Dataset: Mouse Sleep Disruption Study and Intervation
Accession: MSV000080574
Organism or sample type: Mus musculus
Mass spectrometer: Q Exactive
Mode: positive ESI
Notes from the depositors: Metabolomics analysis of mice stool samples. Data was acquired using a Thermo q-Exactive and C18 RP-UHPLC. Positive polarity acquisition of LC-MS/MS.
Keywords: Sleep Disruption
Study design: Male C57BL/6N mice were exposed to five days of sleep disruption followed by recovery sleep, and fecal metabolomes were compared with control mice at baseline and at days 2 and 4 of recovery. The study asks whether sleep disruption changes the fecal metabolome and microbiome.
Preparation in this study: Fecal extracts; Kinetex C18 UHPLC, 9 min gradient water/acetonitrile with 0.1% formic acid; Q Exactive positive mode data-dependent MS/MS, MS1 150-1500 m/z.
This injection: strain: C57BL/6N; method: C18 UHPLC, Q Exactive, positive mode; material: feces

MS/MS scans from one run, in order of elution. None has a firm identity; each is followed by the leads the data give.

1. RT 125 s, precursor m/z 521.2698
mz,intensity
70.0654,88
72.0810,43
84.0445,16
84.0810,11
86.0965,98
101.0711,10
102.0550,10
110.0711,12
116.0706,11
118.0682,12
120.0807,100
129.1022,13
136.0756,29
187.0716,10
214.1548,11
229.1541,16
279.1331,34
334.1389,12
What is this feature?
C24H37N6O7+; most likely C24H36N6O7 as [M+H]+. No structure assigned. This scan alone may not settle the call. Confidence 0.72.
Structure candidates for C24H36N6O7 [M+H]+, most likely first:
CCC(C)C(NC(=O)CNC(=O)C(Cc1ccccc1)NC(=O)C(C)N)C(=O)NC(CC(N)=O)C(=O)O: 32%
not listed: 68%
Peaks:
334.1389 = C16H20N3O5+
279.1331 = C14H19N2O4+
229.1541 = C11H21N2O3+
214.1548 = C10H20N3O2+
136.0756 = C8H10NO+
129.1022 = C6H13N2O+
116.0706 = C5H10NO2+
110.0711 = C5H8N3+
102.0550 = C4H8NO2+
101.0711 = C4H9N2O+
86.0965 = C5H12N+
84.0810 = C5H10N+
84.0445 = C4H6NO+
72.0810 = C4H10N+
70.0654 = C4H8N+

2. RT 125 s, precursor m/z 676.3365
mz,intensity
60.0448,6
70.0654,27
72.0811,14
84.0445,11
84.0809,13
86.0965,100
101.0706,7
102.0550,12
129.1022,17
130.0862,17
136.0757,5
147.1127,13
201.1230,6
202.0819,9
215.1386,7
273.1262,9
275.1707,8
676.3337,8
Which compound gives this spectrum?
By mass alone: 147.1127 C6H15N2O2+, 102.0550 C4H8NO2+, 101.0706 C4H9N2O+, 86.0965 C5H12N+, 84.0809 C5H10N+, 84.0445 C4H6NO+, 72.0811 C4H10N+, 70.0654 C4H8N+, 60.0448 C2H6NO+. Possible markers: 86.0965 (leucine or isoleucine immonium), 70.0654 (proline immonium).

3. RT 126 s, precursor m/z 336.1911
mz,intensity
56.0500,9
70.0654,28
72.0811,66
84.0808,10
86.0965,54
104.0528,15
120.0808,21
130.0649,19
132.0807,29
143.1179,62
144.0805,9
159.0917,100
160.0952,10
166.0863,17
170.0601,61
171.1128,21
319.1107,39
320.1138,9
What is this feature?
[M+H]+ of C17H25N3O4; a weak lead is Ala-Val-Phe, CC(N)C(=O)NC(C(=O)NC(Cc1ccccc1)C(=O)O)C(C)C or something close to it. This scan alone may not settle the call. Confidence 0.50.
Structure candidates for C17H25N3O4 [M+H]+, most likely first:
Gly-Leu-Phe, CC(C)CC(NC(=O)CN)C(=O)NC(Cc1ccccc1)C(=O)O: 8%
Ala-Val-Phe, CC(N)C(=O)NC(C(=O)NC(Cc1ccccc1)C(=O)O)C(C)C: 6%
not listed: 86%
Peaks:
171.1128 = C8H15N2O2+
170.0601 = C11H8NO+
166.0863 = C9H12NO2+
159.0917 = C10H11N2+
144.0805 = C10H10N+
143.1179 = C7H15N2O+
132.0807 = C9H10N+
130.0649 = C9H8N+
86.0965 = C5H12N+
84.0808 = C5H10N+
72.0811 = C4H10N+
70.0654 = C4H8N+
56.0500 = C3H6N+

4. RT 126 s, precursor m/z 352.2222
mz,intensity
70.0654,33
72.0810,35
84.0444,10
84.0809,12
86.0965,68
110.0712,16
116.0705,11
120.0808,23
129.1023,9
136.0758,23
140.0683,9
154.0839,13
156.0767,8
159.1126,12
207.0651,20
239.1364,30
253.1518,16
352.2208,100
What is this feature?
C16H31N3NaO4+; most likely C16H31N3O4 as [M+Na]+. No structure assigned. Confidence 0.73.
Structure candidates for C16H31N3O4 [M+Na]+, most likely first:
Val-Val-Ile, CCC(C)C(NC(=O)C(NC(=O)C(N)C(C)C)C(C)C)C(=O)O: 10%
Val-Val-Leu, CC(C)CC(NC(=O)C(NC(=O)C(N)C(C)C)C(C)C)C(=O)O: 3%
not listed: 87%
Peaks:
352.2208 = C16H31N3NaO4+ precursor
253.1518 = C11H22N2NaO3+ (C5H9NO lost)
239.1364 = C10H20N2NaO3+
159.1126 = C7H15N2O2+
156.0767 = C6H10N3O2+
154.0839 = C6H13NNaO2+
140.0683 = C5H11NNaO2+
136.0758 = C8H10NO+
129.1023 = C6H13N2O+
116.0705 = C5H10NO2+
110.0712 = C5H8N3+
86.0965 = C5H12N+
84.0809 = C5H10N+
84.0444 = C4H6NO+
72.0810 = C4H10N+
70.0654 = C4H8N+

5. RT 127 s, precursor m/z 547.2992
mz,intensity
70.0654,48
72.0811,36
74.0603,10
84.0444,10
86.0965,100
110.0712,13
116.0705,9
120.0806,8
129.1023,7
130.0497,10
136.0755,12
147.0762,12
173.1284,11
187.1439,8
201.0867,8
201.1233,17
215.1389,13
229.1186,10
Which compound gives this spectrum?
By mass alone: 147.0762 C5H11N2O3+, 130.0497 C5H8NO3+, 116.0705 C5H10NO2+, 86.0965 C5H12N+, 84.0444 C4H6NO+, 74.0603 C3H8NO+, 72.0811 C4H10N+, 70.0654 C4H8N+. Possible markers: 86.0965 (leucine or isoleucine immonium), 70.0654 (proline immonium).

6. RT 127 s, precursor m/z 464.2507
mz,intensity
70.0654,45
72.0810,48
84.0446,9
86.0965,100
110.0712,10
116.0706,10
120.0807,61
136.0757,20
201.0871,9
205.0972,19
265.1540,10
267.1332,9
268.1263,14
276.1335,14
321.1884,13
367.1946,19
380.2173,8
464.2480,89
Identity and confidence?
Tentative composition C20H35N5NaO6+. This ion alone may not settle the call. Confidence 0.65.
Peaks:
464.2480 = C20H35N5NaO6+ precursor
367.1946 = C15H28N4NaO5+ (C5H7NO lost)
321.1884 = C14H26N4NaO3+
276.1335 = C14H18N3O3+
267.1332 = C13H19N2O4+
265.1540 = C14H21N2O3+
205.0972 = C11H13N2O2+
201.0871 = C8H13N2O4+
136.0757 = C8H10NO+
116.0706 = C5H10NO2+
110.0712 = C5H8N3+
86.0965 = C5H12N+
84.0446 = C4H6NO+
72.0810 = C4H10N+
70.0654 = C4H8N+

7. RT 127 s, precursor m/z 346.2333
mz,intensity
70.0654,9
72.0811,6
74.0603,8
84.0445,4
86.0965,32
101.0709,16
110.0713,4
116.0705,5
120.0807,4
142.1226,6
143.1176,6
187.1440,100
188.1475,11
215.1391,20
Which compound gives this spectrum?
[M+H]+ of C16H31N3O5; a weak lead is Thr-Leu-Ile, CCC(C)C(NC(=O)C(CC(C)C)NC(=O)C(N)C(C)O)C(=O)O or something close to it. Class: Polypeptides. Confidence 0.52.
Structure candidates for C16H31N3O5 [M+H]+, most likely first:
Thr-Ile-Ile, CCC(C)C(NC(=O)C(NC(=O)C(N)C(C)O)C(C)CC)C(=O)O: 13%
Thr-Ile-Leu, CCC(C)C(NC(=O)C(N)C(C)O)C(=O)NC(CC(C)C)C(=O)O: 7%
Thr-Leu-Ile, CCC(C)C(NC(=O)C(CC(C)C)NC(=O)C(N)C(C)O)C(=O)O: 5%
not listed: 75%
Peaks:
215.1391 = C10H19N2O3+
187.1440 = C9H19N2O2+
143.1176 = C7H15N2O+
142.1226 = C8H16NO+
116.0705 = C5H10NO2+
110.0713 = C5H8N3+
101.0709 = C4H9N2O+
86.0965 = C5H12N+
84.0445 = C4H6NO+
74.0603 = C3H8NO+
72.0811 = C4H10N+
70.0654 = C4H8N+

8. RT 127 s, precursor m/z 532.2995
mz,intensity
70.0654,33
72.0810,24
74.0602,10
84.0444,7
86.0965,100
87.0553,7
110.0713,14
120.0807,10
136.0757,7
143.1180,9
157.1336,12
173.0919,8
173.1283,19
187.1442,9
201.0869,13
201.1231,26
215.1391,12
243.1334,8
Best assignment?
C23H42N5O9+; most likely C23H41N5O9 as [M+H]+. No structure assigned. This scan alone may not settle the call. Confidence 0.76.
Peaks:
243.1334 = C11H19N2O4+
215.1391 = C10H19N2O3+
201.1231 = C9H17N2O3+
201.0869 = C8H13N2O4+
187.1442 = C9H19N2O2+
173.1283 = C8H17N2O2+
173.0919 = C7H13N2O3+
157.1336 = C8H17N2O+
143.1180 = C7H15N2O+
136.0757 = C8H10NO+
110.0713 = C5H8N3+
87.0553 = C3H7N2O+
86.0965 = C5H12N+
84.0444 = C4H6NO+
74.0602 = C3H8NO+
72.0810 = C4H10N+
70.0654 = C4H8N+

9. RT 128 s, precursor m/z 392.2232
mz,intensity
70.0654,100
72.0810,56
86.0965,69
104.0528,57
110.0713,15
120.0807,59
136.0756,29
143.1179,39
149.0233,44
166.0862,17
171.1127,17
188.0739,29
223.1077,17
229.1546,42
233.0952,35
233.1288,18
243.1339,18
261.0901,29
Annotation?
By mass alone: 86.0965 C5H12N+, 72.0810 C4H10N+, 70.0654 C4H8N+. Possible markers: 86.0965 (leucine or isoleucine immonium), 70.0654 (proline immonium).

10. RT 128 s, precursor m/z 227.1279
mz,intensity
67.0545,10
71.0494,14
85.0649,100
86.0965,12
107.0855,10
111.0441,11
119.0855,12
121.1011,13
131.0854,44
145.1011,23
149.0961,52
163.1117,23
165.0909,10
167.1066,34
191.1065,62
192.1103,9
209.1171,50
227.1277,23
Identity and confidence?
Mass differences fit H2O to 209.1171, 2 H2O to 191.1065, C2H4O2 to 167.1066, CH2O2 + H2O to 163.1117. By mass alone: 121.1011 C9H13+, 119.0855 C9H11+, 107.0855 C8H11+, 86.0965 C5H12N+, 85.0649 C5H9O+, 71.0494 C4H7O+, 67.0545 C5H7+.

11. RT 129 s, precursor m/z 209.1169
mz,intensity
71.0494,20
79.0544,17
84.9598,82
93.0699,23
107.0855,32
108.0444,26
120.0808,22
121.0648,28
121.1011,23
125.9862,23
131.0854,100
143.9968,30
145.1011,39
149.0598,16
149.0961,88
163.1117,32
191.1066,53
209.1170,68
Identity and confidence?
Mass differences fit H2O to 191.1066, CH2O2 to 163.1117, C2H4O2 to 149.0961, CH2O2 + H2O to 145.1011. By mass alone: 145.1011 C11H13+, 131.0854 C10H11+, 121.1011 C9H13+, 107.0855 C8H11+, 93.0699 C7H9+, 79.0544 C6H7+, 71.0494 C4H7O+.

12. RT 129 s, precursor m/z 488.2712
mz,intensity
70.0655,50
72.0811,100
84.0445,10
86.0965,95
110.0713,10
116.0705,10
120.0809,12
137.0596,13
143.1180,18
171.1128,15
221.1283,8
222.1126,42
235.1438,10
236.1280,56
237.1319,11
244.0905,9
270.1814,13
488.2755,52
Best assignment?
By mass alone: 143.1180 C7H15N2O+, 116.0705 C5H10NO2+, 86.0965 C5H12N+, 84.0445 C4H6NO+, 72.0811 C4H10N+, 70.0655 C4H8N+. Possible markers: 86.0965 (leucine or isoleucine immonium), 70.0655 (proline immonium).

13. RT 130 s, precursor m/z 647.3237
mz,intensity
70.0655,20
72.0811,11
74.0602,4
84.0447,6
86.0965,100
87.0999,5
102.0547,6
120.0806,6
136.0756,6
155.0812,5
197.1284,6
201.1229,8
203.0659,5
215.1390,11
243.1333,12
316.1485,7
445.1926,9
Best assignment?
By mass alone: 102.0547 C4H8NO2+, 86.0965 C5H12N+, 84.0447 C4H6NO+, 72.0811 C4H10N+, 70.0655 C4H8N+. Possible markers: 86.0965 (leucine or isoleucine immonium), 70.0655 (proline immonium).

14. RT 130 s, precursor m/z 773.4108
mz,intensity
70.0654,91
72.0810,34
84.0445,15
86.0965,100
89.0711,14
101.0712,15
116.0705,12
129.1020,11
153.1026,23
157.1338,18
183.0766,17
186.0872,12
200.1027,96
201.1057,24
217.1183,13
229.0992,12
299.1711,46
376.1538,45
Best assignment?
By mass alone: 157.1338 C8H17N2O+, 153.1026 C8H13N2O+, 116.0705 C5H10NO2+, 101.0712 C4H9N2O+, 89.0711 C3H9N2O+, 86.0965 C5H12N+, 84.0445 C4H6NO+, 72.0810 C4H10N+, 70.0654 C4H8N+. Possible markers: 86.0965 (leucine or isoleucine immonium), 84.0445 (glutamate or glutamine fragment), 70.0654 (proline immonium).

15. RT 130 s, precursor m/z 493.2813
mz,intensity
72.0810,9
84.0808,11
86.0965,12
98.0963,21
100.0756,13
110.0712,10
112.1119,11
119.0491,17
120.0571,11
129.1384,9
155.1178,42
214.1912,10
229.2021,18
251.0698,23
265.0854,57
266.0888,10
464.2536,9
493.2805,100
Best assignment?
[M+H]+ of C28H36N4O4; a weak lead is O=C1C2c3cc(ccc3OC2c2ccc(O)cc2)C2CC(O)=NCCCN1CCCCNCCCN2 or something close to it. Confidence 0.51.
Structure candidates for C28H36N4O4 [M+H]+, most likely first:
O=C1C2c3cc(ccc3OC2c2ccc(O)cc2)C2CC(O)=NCCCN1CCCCNCCCN2: 35%
O=C1CC2NCCCNCCCCN(CCCN1)C(=O)C=Cc1ccc(O)c(c1)Oc1ccc2cc1: 12%
O=C1CC2NCCCNCCCCN(CCCN1)C(=O)C1c3c(cccc32)OC1c1ccc(O)cc1: 11%
O=C1CC2NCCCCNCCCN(CCCN1)C(=O)C1c3cc2ccc3OC1c1ccc(O)cc1: 6%
not listed: 36%
Peaks:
493.2805 = C28H37N4O4+ precursor
464.2536 = C27H34N3O4+ (CH3N lost)
265.0854 = C17H13O3+
251.0698 = C16H11O3+
229.2021 = C11H25N4O+
214.1912 = C11H24N3O+
155.1178 = C8H15N2O+
129.1384 = C7H17N2+
120.0571 = C8H8O+•
119.0491 = C8H7O+
112.1119 = C7H14N+
110.0712 = C5H8N3+
100.0756 = C5H10NO+
98.0963 = C6H12N+
86.0965 = C5H12N+
84.0808 = C5H10N+
72.0810 = C4H10N+

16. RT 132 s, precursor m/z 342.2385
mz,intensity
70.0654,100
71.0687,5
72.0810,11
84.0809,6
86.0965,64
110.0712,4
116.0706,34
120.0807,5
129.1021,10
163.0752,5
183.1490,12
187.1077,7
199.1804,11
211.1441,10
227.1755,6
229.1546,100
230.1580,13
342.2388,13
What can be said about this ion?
C17H32N3O4+; most likely C17H31N3O4 as [M+H]+. No structure assigned. Class: Carboxylic acids and derivatives. Confidence 0.99.
Structure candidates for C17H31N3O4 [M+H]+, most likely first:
diprotin A, CCC(C)C(N)C(=O)N1CCCC1C(=O)NC(C(=O)O)C(C)CC: 13%
Ile-Leu-Pro, CCC(C)C(N)C(=O)NC(CC(C)C)C(=O)N1CCCC1C(=O)O: 5%
Ile-Ile-Pro, CCC(C)C(N)C(=O)NC(C(=O)N1CCCC1C(=O)O)C(C)CC: 4%
not listed: 78%
Peaks:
342.2388 = C17H32N3O4+ precursor
229.1546 = C11H21N2O3+
227.1755 = C12H23N2O2+
211.1441 = C11H19N2O2+
199.1804 = C11H23N2O+
187.1077 = C8H15N2O3+
183.1490 = C10H19N2O+
163.0752 = C10H11O2+
129.1021 = C6H13N2O+
116.0706 = C5H10NO2+
110.0712 = C5H8N3+
86.0965 = C5H12N+
84.0809 = C5H10N+
72.0810 = C4H10N+
70.0654 = C4H8N+

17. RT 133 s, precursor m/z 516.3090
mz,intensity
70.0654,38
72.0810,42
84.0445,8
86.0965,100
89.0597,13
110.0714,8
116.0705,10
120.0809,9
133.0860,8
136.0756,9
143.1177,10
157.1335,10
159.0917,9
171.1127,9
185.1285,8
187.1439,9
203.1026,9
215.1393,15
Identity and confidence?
By mass alone: 159.0917 C10H11N2+, 133.0860 C6H13O3+, 116.0705 C5H10NO2+, 89.0597 C4H9O2+, 86.0965 C5H12N+, 84.0445 C4H6NO+, 72.0810 C4H10N+, 70.0654 C4H8N+. Possible markers: 86.0965 (leucine or isoleucine immonium), 70.0654 (proline immonium).

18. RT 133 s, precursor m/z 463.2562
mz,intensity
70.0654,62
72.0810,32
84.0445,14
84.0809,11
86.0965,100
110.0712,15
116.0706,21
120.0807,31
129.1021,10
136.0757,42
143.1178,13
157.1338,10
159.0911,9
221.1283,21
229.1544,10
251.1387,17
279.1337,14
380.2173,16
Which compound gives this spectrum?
Tentative composition C23H35N4O6+. Confidence 0.57.
Peaks:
380.2173 = C19H30N3O5+ (C4H5NO lost)
279.1337 = C14H19N2O4+
251.1387 = C13H19N2O3+
229.1544 = C11H21N2O3+
221.1283 = C12H17N2O2+
159.0911 = C10H11N2+
157.1338 = C8H17N2O+
143.1178 = C7H15N2O+
136.0757 = C8H10NO+
129.1021 = C6H13N2O+
116.0706 = C5H10NO2+
110.0712 = C5H8N3+
86.0965 = C5H12N+
84.0809 = C5H10N+
84.0445 = C4H6NO+
72.0810 = C4H10N+
70.0654 = C4H8N+

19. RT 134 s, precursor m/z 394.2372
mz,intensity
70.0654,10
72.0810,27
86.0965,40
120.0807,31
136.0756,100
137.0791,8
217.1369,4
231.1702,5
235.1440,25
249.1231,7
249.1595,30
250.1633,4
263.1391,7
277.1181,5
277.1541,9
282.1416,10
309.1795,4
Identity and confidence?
By mass alone: 86.0965 C5H12N+, 72.0810 C4H10N+, 70.0654 C4H8N+. Possible markers: 86.0965 (leucine or isoleucine immonium).

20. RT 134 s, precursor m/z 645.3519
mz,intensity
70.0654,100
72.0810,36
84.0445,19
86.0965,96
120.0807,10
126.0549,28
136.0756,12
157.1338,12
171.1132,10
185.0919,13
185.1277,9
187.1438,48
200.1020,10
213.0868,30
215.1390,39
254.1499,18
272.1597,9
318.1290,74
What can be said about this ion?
By mass alone: 157.1338 C8H17N2O+, 86.0965 C5H12N+, 84.0445 C4H6NO+, 72.0810 C4H10N+, 70.0654 C4H8N+. Possible markers: 86.0965 (leucine or isoleucine immonium), 84.0445 (glutamate or glutamine fragment), 70.0654 (proline immonium).

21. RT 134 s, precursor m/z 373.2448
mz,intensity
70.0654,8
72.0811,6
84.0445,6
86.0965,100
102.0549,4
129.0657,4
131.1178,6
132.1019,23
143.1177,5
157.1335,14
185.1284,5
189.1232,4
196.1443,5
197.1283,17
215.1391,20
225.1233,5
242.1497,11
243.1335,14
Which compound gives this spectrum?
[M+H]+ of C17H32N4O5; a weak lead is Gln-Leu-Ile, CCC(C)C(NC(=O)C(CC(C)C)NC(=O)C(N)CCC(N)=O)C(=O)O or something close to it. Class: Carboxylic acids and derivatives. Confidence 0.51.
Peaks:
243.1335 = C11H19N2O4+
242.1497 = C11H20N3O3+
225.1233 = C11H17N2O3+
215.1391 = C10H19N2O3+
197.1283 = C10H17N2O2+
196.1443 = C10H18N3O+
189.1232 = C8H17N2O3+
185.1284 = C9H17N2O2+
157.1335 = C8H17N2O+
143.1177 = C7H15N2O+
132.1019 = C6H14NO2+
131.1178 = C6H15N2O+
129.0657 = C5H9N2O2+
102.0549 = C4H8NO2+
86.0965 = C5H12N+
84.0445 = C4H6NO+
72.0811 = C4H10N+
70.0654 = C4H8N+

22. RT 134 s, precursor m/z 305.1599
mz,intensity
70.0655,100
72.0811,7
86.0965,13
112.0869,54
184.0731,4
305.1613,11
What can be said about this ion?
Tentative composition C15H21N4O3+. Confidence 0.54.
Structure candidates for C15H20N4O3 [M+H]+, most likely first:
COc1cc(C=CC(=O)NC2CCCN2C(=N)N)ccc1O (in silico): 13%
not listed: 87%
Peaks:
305.1613 = C15H21N4O3+ precursor
112.0869 = C5H10N3+
86.0965 = C5H12N+
72.0811 = C4H10N+
70.0655 = C4H8N+

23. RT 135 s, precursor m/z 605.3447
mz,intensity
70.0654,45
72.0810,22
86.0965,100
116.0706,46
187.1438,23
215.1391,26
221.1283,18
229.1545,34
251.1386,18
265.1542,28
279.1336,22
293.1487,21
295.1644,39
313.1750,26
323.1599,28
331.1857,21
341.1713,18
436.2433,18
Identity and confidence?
By mass alone: 116.0706 C5H10NO2+, 86.0965 C5H12N+, 72.0810 C4H10N+, 70.0654 C4H8N+. Possible markers: 86.0965 (leucine or isoleucine immonium), 70.0654 (proline immonium).

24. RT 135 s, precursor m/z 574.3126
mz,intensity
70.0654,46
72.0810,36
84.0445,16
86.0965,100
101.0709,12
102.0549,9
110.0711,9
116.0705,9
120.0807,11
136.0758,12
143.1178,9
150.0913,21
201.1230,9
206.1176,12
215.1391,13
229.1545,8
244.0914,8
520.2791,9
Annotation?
By mass alone: 136.0758 C8H10NO+, 116.0705 C5H10NO2+, 110.0711 C5H8N3+, 102.0549 C4H8NO2+, 101.0709 C4H9N2O+, 86.0965 C5H12N+, 84.0445 C4H6NO+, 72.0810 C4H10N+, 70.0654 C4H8N+. Possible markers: 86.0965 (leucine or isoleucine immonium), 84.0445 (glutamate or glutamine fragment), 70.0654 (proline immonium).

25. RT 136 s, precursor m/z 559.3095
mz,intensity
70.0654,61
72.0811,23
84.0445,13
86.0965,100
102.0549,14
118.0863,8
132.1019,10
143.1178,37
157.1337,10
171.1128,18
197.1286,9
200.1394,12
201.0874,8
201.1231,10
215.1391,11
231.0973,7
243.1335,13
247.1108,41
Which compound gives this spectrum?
Tentative composition C24H43N6O9+. This scan alone may not settle the call. Confidence 0.79.
Peaks:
247.1108 = C18H15O+
243.1335 = C11H19N2O4+
231.0973 = C9H15N2O5+
215.1391 = C10H19N2O3+
201.1231 = C9H17N2O3+
200.1394 = C9H18N3O2+
197.1286 = C10H17N2O2+
171.1128 = C8H15N2O2+
157.1337 = C8H17N2O+
143.1178 = C7H15N2O+
132.1019 = C6H14NO2+
118.0863 = C5H12NO2+
102.0549 = C4H8NO2+
86.0965 = C5H12N+
84.0445 = C4H6NO+
72.0811 = C4H10N+
70.0654 = C4H8N+
